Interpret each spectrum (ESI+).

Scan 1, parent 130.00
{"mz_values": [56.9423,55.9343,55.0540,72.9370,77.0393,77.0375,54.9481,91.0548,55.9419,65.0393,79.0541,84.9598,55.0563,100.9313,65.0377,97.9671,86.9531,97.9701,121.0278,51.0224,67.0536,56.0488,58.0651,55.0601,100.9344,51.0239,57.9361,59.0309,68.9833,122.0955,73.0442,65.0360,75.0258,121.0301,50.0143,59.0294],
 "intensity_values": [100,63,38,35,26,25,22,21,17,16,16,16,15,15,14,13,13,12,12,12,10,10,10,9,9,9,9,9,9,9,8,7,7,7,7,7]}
Likely inorganic or metal-containing ion. This scan alone may not settle the call. RT 13.8 min.

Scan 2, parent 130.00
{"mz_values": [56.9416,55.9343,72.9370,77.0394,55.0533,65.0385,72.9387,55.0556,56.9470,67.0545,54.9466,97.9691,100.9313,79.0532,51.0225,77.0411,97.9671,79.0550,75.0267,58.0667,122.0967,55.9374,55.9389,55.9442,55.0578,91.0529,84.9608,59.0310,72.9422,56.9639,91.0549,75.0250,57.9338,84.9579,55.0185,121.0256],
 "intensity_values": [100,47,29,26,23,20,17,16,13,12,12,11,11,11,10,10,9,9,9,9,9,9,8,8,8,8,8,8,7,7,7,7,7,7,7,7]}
Likely inorganic or metal-containing ion. This scan alone may not settle the call. RT 13.8 min.

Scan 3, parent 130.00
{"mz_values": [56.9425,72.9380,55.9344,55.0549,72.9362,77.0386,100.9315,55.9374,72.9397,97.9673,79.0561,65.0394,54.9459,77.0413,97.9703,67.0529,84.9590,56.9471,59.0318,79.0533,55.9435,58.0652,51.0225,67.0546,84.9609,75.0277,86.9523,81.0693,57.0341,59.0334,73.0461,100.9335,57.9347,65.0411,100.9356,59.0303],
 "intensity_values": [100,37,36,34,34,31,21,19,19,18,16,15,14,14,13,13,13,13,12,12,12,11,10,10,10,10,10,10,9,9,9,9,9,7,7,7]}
Likely inorganic or metal-containing ion. This scan alone may not settle the call. RT 13.8 min.

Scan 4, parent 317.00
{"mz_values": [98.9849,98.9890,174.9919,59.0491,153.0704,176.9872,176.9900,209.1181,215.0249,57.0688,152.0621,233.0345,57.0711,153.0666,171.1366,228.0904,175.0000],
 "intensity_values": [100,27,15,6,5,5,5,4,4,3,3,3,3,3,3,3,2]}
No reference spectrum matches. No confident formula. Low-mass fragments fit 59.0491 C3H7O+. RT 13.8 min.

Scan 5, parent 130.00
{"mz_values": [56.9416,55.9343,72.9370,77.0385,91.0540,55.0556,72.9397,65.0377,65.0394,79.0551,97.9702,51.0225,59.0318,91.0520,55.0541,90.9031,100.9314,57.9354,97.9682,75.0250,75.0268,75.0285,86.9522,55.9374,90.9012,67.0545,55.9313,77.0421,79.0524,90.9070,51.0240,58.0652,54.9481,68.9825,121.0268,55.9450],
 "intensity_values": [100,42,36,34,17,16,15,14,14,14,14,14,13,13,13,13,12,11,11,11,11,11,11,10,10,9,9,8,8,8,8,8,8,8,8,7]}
Likely inorganic or metal-containing ion. This scan alone may not settle the call. RT 13.8 min.

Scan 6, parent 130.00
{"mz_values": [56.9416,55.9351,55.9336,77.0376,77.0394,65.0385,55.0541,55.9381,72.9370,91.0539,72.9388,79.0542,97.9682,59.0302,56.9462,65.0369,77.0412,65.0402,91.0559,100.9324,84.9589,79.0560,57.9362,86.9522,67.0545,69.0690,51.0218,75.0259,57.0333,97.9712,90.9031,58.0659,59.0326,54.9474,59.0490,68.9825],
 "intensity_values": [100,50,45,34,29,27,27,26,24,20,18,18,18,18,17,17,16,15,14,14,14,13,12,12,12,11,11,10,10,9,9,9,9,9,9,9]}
Likely inorganic or metal-containing ion. This scan alone may not settle the call. RT 13.8 min.

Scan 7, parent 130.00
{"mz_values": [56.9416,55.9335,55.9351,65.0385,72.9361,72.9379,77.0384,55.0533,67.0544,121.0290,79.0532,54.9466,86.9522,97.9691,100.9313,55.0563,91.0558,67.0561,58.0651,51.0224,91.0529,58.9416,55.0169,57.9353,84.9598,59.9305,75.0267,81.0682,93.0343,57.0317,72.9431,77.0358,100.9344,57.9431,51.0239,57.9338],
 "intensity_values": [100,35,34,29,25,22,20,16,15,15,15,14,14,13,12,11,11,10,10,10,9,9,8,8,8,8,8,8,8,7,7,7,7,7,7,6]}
Likely inorganic or metal-containing ion. This scan alone may not settle the call. RT 13.8 min.

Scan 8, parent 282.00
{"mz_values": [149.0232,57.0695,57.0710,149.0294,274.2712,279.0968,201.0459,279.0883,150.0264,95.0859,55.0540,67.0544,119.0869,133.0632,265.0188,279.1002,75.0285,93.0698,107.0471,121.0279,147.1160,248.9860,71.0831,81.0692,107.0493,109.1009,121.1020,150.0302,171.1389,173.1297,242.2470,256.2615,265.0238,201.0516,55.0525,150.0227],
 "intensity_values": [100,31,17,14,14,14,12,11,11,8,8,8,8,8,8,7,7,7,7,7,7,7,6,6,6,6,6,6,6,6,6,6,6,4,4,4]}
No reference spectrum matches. No confident formula. Low-mass fragments fit 67.0544 C5H7+, 57.0695 C4H9+, 55.0540 C4H7+. RT 13.8 min.

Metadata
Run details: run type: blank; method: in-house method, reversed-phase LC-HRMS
